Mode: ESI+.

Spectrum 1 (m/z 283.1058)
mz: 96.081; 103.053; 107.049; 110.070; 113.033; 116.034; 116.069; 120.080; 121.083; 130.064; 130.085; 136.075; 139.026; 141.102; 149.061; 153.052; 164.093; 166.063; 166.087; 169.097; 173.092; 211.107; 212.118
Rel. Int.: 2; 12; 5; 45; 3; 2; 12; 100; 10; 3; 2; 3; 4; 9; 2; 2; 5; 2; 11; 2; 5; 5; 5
label: -; -; C7H7O+; -; -; -; C5H10NO2+; C8H10N+; -; -; -; -; C7H4N2Na+; C7H13N2O+; -; -; -; -; C9H12NO2+; -; -; -; -
Call: Likely cyclo(tyrosyl-prolyl), O=C1NC(Cc2ccc(O)cc2)C(=O)N2CCCC12 or a close isomer (C14H16N2O3, [M+Na]+). Class: Carboxylic acids and derivatives. This ion alone may not settle the call. Estimated probability 0.80. Retention 103 s.

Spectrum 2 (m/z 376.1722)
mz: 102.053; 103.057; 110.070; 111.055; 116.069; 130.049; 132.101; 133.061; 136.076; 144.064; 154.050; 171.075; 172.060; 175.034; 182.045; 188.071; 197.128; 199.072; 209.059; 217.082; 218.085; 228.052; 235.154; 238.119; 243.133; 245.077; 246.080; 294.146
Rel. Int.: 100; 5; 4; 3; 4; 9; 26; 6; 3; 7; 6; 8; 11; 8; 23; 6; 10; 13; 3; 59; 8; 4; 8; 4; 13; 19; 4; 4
label: C4H8NO2+; -; -; -; -; C5H8NO3+; C6H14NO2+; C4H9N2O3+; -; C6H10NO3+; C7H8NO3+; C7H11N2O3+; C7H10NO4+; C5H7N2O5+; C8H8NO4+; C11H10NO2+; C10H17N2O2+; -; -; -; -; -; C11H23O5+; -; C11H19N2O4+; -; -; -
Call: Ion C15H26N3O8+, likely [M+H]+ of C15H25N3O8; structure open. Class: Polypeptides. Estimated probability 0.96. Retention 106 s.
Possible structures for C15H25N3O8 [M+H]+ (probability): Asp-Glu-Ile, CCC(C)C(NC(=O)C(CCC(=O)O)NC(=O)C(N)CC(=O)O)C(=O)O: 0.07; Asp-Glu-Leu, CC(C)CC(NC(=O)C(CCC(=O)O)NC(=O)C(N)CC(=O)O)C(=O)O: 0.06; other: 0.87

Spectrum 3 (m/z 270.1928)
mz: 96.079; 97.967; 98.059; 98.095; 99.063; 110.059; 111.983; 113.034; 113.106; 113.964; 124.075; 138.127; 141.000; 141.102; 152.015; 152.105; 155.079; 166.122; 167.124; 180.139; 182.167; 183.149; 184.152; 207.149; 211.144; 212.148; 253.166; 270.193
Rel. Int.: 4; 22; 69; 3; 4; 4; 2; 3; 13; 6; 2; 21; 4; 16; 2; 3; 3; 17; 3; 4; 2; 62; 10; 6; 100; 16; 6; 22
label: C6H10N+; -; C5H8NO+; -; -; C6H8NO+; -; -; C6H13N2+; -; -; C9H16N+; -; C7H13N2O+; -; -; -; C10H16NO+; -; -; -; C10H19N2O+ loss of C2H5N3O; -; -; C11H19N2O2+ loss of CH5N3; -; C12H21N4O2+ loss of NH3; C12H24N5O2+ (precursor)
Call: Tentatively cyclo(L-Leu-Arg), CC(C)CC1NC(=O)C(CCCNC(=N)N)NC1=O or a related isomer (C12H23N5O2, [M+H]+). Class: Carboxylic acids and derivatives. Estimated probability 0.52. Retention 106 s.
Possible structures for C12H23N5O2 [M+H]+ (probability): cyclo(L-Leu-Arg), CC(C)CC1NC(=O)C(CCCNC(=N)N)NC1=O: 0.44; CCC(C)C1NC(=O)C(CCCNC(=N)N)NC1=O (in silico): 0.07; other: 0.49

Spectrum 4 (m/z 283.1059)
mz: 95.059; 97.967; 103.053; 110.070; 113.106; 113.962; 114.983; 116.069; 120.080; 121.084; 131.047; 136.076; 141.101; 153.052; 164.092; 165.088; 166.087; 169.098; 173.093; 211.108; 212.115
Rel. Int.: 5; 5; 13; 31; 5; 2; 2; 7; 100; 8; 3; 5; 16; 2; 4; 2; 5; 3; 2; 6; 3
label: -; -; -; -; C6H13N2+; -; -; C5H10NO2+; C8H10N+; -; -; C8H10NO+; C7H13N2O+; -; -; -; C9H12NO2+; -; -; -; -
Call: Likely cyclo(tyrosyl-prolyl), O=C1NC(Cc2ccc(O)cc2)C(=O)N2CCCC12 or a close isomer (C14H16N2O3, [M+Na]+). Class: Carboxylic acids and derivatives. This ion alone may not settle the call. Estimated probability 0.78. Retention 108 s.

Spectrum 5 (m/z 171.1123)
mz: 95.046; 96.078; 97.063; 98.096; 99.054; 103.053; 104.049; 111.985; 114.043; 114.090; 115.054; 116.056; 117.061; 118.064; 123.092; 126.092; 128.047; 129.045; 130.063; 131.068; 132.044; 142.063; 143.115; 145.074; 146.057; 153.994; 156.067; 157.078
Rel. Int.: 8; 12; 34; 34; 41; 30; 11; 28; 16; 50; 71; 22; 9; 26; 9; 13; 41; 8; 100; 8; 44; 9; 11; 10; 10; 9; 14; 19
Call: Best ion formula, uncertain: C8H15N2O2+. Much of the strong signal is not assigned to this ion. Retention 110 s.

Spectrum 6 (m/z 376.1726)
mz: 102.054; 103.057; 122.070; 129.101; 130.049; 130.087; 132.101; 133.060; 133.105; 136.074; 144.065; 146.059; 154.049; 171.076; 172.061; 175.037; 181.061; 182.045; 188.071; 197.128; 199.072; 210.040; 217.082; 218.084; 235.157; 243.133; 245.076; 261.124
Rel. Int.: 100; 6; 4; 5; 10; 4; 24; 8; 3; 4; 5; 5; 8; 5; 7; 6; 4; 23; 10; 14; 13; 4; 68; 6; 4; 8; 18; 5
label: C4H8NO2+; -; C6H8N3+; -; C5H8NO3+; -; C6H14NO2+; C4H9N2O3+; -; C8H10NO+; C6H10NO3+; C9H8NO+; C7H8NO3+; C7H11N2O3+; C7H10NO4+; C10H7O3+; C8H9N2O3+; C8H8NO4+; C11H10NO2+; C10H17N2O2+; -; -; C8H13N2O5+; -; -; C11H19N2O4+; C9H13N2O6+; C14H17N2O3+
Call: Ion C15H26N3O8+, likely [M+H]+ of C15H25N3O8; structure open. Class: Polypeptides. Estimated probability 0.95. Retention 112 s.
Possible structures for C15H25N3O8 [M+H]+ (probability): Asp-Glu-Ile, CCC(C)C(NC(=O)C(CCC(=O)O)NC(=O)C(N)CC(=O)O)C(=O)O: 0.07; Asp-Glu-Leu, CC(C)CC(NC(=O)C(CCC(=O)O)NC(=O)C(N)CC(=O)O)C(=O)O: 0.06; other: 0.87

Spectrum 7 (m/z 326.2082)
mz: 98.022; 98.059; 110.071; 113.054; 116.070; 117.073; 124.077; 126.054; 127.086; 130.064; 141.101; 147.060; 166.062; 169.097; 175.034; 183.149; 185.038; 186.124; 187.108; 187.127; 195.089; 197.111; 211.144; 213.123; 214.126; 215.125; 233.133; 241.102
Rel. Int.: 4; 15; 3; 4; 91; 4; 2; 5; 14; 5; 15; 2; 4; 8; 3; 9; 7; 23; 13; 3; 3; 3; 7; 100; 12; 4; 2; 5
label: -; C5H8NO+; -; -; C5H10NO2+; -; -; C6H8NO2+; C6H11N2O+; C9H8N+; C7H13N2O+; -; -; C8H13N2O2+; -; C10H19N2O+; -; -; C8H15N2O3+; -; -; -; C11H19N2O2+; C10H17N2O3+; -; -; -; -
Call: Ion C16H28N3O4+, likely [M+H]+ of C16H27N3O4; structure open. This scan alone may not settle the call. Estimated probability 0.79. Retention 115 s.
Possible structures for C16H27N3O4 [M+H]+ (probability): Ile-Pro-Pro, CCC(C)C(N)C(=O)N1CCCC1C(=O)N1CCCC1C(=O)O: 0.20; Leu-Pro-Pro, CC(C)CC(N)C(=O)N1CCCC1C(=O)N1CCCC1C(=O)O: 0.15; other: 0.65

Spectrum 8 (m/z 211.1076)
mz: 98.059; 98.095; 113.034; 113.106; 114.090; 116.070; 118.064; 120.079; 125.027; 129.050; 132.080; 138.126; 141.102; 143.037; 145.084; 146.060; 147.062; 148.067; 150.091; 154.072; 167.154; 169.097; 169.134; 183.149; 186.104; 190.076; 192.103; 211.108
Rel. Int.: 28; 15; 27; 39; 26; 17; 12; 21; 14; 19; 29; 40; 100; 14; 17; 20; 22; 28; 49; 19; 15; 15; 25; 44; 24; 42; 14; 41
label: C5H8NO+; C6H12N+; C4H5N2O2+ loss of C6H10O; C6H13N2+ loss of C4H2O3; C6H12NO+ loss of C4H3NO2; C5H10NO2+ loss of C5H5NO; C8H8N+ loss of C2H7NO3; C8H10N+ loss of C2H5NO3; -; -; C9H10N+ loss of CH5NO3; -; C7H13N2O+ loss of C3H2O2; -; C7H13O3+ loss of C3H2N2; C9H8NO+ loss of CH7NO2; -; -; C9H12NO+ loss of CH3NO2; -; -; C8H13N2O2+ loss of C2H2O; -; -; -; -; -; C10H15N2O3+ (precursor)
Call: Best ion formula, uncertain: C10H15N2O3+. This scan alone may not settle the call. Estimated probability 0.72. Retention 116 s.

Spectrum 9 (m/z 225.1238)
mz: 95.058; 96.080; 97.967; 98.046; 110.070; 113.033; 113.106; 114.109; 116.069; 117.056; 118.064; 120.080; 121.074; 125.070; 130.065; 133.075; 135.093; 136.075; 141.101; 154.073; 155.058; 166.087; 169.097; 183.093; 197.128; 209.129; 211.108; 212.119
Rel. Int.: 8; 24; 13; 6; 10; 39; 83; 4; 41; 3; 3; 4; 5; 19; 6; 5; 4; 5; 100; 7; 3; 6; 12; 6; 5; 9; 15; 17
label: C5H7N2+; C6H10N+; -; -; -; C4H5N2O2+; C6H13N2+; -; C5H10NO2+; -; -; C8H10N+; C7H9N2+; C6H9N2O+; C9H8N+ loss of C2H9NO3; C8H9N2+ loss of C3H8O3; -; C8H10NO+ loss of C3H7NO2; C7H13N2O+ loss of C4H4O2; -; -; C9H12NO2+ loss of C2H5NO; C8H13N2O2+ loss of C3H4O; -; C10H17N2O2+ loss of CO; -; C10H15N2O3+ loss of CH2; -
Call: Best ion formula, uncertain: C11H17N2O3+. This scan alone may not settle the call. Estimated probability 0.69. Retention 117 s.

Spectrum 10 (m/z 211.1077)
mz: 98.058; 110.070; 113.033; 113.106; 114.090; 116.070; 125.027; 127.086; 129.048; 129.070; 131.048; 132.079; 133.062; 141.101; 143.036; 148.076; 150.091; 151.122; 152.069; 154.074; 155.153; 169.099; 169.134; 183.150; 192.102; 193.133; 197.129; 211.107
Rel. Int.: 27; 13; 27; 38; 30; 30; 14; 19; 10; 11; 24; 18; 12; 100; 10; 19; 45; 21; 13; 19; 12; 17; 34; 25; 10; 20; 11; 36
label: C5H8NO+; -; C4H5N2O2+ loss of C6H10O; C6H13N2+ loss of C4H2O3; C6H12NO+ loss of C4H3NO2; C5H10NO2+ loss of C5H5NO; -; C6H11N2O+ loss of C4H4O2; -; -; C9H7O+ loss of CH8N2O2; C9H10N+ loss of CH5NO3; C4H9N2O3+ loss of C6H6; C7H13N2O+ loss of C3H2O2; -; C9H10NO+ loss of CH5NO2; C9H12NO+ loss of CH3NO2; -; C8H10NO2+ loss of C2H5NO; -; -; -; -; -; -; -; -; C10H15N2O3+ (precursor)
Call: Best ion formula, uncertain: C10H15N2O3+. This scan alone may not settle the call. Estimated probability 0.70. Retention 120 s.

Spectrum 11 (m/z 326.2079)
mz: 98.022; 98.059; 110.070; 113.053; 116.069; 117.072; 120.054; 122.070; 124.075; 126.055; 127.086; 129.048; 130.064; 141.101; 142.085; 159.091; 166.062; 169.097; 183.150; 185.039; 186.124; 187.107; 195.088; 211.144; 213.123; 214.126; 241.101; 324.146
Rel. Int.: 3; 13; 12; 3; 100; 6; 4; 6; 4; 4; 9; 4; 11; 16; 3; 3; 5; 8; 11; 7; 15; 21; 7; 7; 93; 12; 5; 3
label: -; C5H8NO+; C5H8N3+; -; C5H10NO2+; -; -; C6H8N3+; C7H10NO+; C6H8NO2+; C6H11N2O+; -; C9H8N+; C7H13N2O+; -; -; -; C8H13N2O2+; C10H19N2O+; -; C8H16N3O2+; C8H15N2O3+; -; C11H19N2O2+; C10H17N2O3+; -; -; -
Call: Tentatively Ile-Pro-Pro, CCC(C)C(N)C(=O)N1CCCC1C(=O)N1CCCC1C(=O)O or a related isomer (C16H27N3O4, [M+H]+). Class: Polypeptides. Estimated probability 0.52. Retention 122 s.
Possible structures for C16H27N3O4 [M+H]+ (probability): Ile-Pro-Pro, CCC(C)C(N)C(=O)N1CCCC1C(=O)N1CCCC1C(=O)O: 0.38; Leu-Pro-Pro, CC(C)CC(N)C(=O)N1CCCC1C(=O)N1CCCC1C(=O)O: 0.30; other: 0.32

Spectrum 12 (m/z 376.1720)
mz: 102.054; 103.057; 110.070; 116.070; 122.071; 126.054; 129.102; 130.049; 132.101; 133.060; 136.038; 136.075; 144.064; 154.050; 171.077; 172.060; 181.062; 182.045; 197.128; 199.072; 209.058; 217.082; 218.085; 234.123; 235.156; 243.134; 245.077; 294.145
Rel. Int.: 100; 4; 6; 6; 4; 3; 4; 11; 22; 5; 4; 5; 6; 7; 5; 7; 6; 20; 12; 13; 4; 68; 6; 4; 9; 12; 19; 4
label: C4H8NO2+; -; C5H8N3+; C5H10NO2+; C6H8N3+; -; -; C5H8NO3+; C6H14NO2+; C4H9N2O3+; -; C8H10NO+; C6H10NO3+; C7H8NO3+; C7H11N2O3+; C7H10NO4+; -; C8H8NO4+; C10H17N2O2+; C8H11N2O4+; -; -; -; -; -; C11H19N2O4+; -; -
Call: Ion C15H26N3O8+, likely [M+H]+ of C15H25N3O8; structure open. Class: Polypeptides. Estimated probability 0.97. Retention 122 s.
Possible structures for C15H25N3O8 [M+H]+ (probability): Asp-Glu-Ile, CCC(C)C(NC(=O)C(CCC(=O)O)NC(=O)C(N)CC(=O)O)C(=O)O: 0.07; Asp-Glu-Leu, CC(C)CC(NC(=O)C(CCC(=O)O)NC(=O)C(N)CC(=O)O)C(=O)O: 0.06; other: 0.87

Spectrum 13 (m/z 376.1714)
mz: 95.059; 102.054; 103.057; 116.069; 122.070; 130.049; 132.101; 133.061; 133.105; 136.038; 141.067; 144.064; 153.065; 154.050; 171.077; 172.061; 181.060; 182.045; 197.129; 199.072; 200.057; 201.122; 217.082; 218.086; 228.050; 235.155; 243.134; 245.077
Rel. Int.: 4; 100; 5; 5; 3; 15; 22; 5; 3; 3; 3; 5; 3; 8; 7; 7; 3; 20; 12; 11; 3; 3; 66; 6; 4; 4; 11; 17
label: -; C4H8NO2+; -; C5H10NO2+; -; C5H8NO3+; C6H14NO2+; C4H9N2O3+; -; -; -; C6H10NO3+; -; C7H8NO3+; C7H11N2O3+; C7H10NO4+; -; C8H8NO4+; C10H17N2O2+; C8H11N2O4+; -; -; -; -; C9H10NO6+; -; C11H19N2O4+; -
Call: Ion C15H26N3O8+, likely [M+H]+ of C15H25N3O8; structure open. Class: Polypeptides. Estimated probability 0.97. Retention 130 s.
Possible structures for C15H25N3O8 [M+H]+ (probability): Asp-Glu-Ile, CCC(C)C(NC(=O)C(CCC(=O)O)NC(=O)C(N)CC(=O)O)C(=O)O: 0.07; Asp-Glu-Leu, CC(C)CC(NC(=O)C(CCC(=O)O)NC(=O)C(N)CC(=O)O)C(=O)O: 0.06; other: 0.87

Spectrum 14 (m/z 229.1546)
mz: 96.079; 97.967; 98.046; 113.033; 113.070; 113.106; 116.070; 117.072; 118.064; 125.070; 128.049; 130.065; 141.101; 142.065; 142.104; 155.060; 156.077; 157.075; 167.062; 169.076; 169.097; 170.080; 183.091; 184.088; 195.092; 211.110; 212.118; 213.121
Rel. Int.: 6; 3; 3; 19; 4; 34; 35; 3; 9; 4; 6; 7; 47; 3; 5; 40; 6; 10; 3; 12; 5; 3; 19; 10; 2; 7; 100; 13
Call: Best ion formula, uncertain: C11H21N2O3+. This scan alone may not settle the call. Much of the strong signal is not assigned to this ion. Retention 130 s.

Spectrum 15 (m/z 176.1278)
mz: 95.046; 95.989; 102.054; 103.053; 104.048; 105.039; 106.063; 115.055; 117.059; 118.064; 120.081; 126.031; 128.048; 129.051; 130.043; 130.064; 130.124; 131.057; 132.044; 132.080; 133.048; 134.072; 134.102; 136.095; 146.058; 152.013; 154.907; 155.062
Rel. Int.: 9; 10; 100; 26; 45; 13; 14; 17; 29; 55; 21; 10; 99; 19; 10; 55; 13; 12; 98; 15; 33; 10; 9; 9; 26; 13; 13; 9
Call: Ion C8H18NO3+, likely [M+H]+ of C8H17NO3; structure open. Much of the strong signal is not assigned to this ion. Retention 131 s.

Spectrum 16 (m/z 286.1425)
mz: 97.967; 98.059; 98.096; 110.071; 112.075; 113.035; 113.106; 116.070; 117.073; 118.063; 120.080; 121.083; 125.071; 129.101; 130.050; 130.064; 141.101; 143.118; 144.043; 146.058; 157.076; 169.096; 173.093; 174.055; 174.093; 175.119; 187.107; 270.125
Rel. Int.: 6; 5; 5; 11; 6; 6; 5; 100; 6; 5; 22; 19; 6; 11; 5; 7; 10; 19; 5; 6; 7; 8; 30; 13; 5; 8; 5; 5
label: -; C5H8NO+; C6H12N+; -; C6H10NO+; -; -; C5H10NO2+; -; -; C8H10N+; -; -; -; C5H8NO3+; C9H8N+; -; -; C9H6NO+; C9H8NO+; -; -; C12H13O+; C10H8NO2+; -; -; -; -
Call: Best ion formula, uncertain: C17H20NO3+. Estimated probability 0.63. Retention 133 s.

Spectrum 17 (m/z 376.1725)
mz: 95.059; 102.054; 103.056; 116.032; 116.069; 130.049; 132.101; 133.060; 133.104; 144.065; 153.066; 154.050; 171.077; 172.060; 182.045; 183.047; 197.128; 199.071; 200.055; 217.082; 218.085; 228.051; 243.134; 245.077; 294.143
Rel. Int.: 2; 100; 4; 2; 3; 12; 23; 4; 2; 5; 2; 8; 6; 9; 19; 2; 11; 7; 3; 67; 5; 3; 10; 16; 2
label: -; C4H8NO2+; -; -; -; C5H8NO3+; C6H14NO2+; C4H9N2O3+; -; C6H10NO3+; -; C7H8NO3+; C7H11N2O3+; C7H10NO4+; C8H8NO4+; -; C10H17N2O2+; C8H11N2O4+; -; C8H13N2O5+; -; -; C11H19N2O4+; -; -
Call: Ion C15H26N3O8+, likely [M+H]+ of C15H25N3O8; structure open. Class: Polypeptides. Estimated probability 0.97. Retention 135 s.
Possible structures for C15H25N3O8 [M+H]+ (probability): Asp-Glu-Ile, CCC(C)C(NC(=O)C(CCC(=O)O)NC(=O)C(N)CC(=O)O)C(=O)O: 0.07; Asp-Glu-Leu, CC(C)CC(NC(=O)C(CCC(=O)O)NC(=O)C(N)CC(=O)O)C(=O)O: 0.06; other: 0.87

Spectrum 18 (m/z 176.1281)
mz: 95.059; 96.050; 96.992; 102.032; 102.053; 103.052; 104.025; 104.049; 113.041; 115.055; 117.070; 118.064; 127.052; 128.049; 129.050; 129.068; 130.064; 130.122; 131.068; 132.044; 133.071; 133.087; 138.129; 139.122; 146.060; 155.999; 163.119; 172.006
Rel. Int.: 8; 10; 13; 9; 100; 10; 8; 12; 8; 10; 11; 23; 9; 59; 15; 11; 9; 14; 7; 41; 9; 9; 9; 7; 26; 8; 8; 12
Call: Ion C8H18NO3+, likely [M+H]+ of C8H17NO3; structure open. Much of the strong signal is not assigned to this ion. Retention 139 s.

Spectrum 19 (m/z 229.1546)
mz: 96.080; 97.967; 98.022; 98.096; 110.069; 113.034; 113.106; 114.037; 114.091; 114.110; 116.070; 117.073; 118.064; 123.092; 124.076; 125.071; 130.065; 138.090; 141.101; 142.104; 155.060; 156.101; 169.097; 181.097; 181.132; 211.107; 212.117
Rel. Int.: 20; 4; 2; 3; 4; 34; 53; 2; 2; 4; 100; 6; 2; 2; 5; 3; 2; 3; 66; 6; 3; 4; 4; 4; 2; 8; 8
label: C6H10N+; -; -; -; -; C4H5N2O2+; C6H13N2+; -; -; -; C5H10NO2+; -; -; -; C7H10NO+; -; -; -; C7H13N2O+ loss of C4H8O2; -; -; -; -; -; -; -; -
Call: Ion C11H21N2O3+, likely [M+H]+ of C11H20N2O3; structure open. Class: Carboxylic acids and derivatives. Estimated probability 0.78. Retention 140 s.

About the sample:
Species: Photorhabdus or Xenorhabdus
Acquired on: impact
Preparation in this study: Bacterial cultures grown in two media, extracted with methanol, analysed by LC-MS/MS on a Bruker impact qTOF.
Method: Bruker impact qTOF LC-MS/MS
Material: bacterial culture extract
Extract: methanol
Title: PhotoXeno Thai screen
Tags: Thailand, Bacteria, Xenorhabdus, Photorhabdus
